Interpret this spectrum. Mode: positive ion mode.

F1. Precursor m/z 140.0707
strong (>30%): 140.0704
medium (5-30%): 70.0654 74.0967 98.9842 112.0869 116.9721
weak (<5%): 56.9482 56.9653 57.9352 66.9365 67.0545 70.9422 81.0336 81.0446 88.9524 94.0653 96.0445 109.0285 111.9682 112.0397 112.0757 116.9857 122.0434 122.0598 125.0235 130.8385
Ion formula C7H10NO2+; adduct and structure open. It comes off at 25 s.

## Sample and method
Source given for the study: environmental samples
Mass spectrometer: Q Exactive
Sample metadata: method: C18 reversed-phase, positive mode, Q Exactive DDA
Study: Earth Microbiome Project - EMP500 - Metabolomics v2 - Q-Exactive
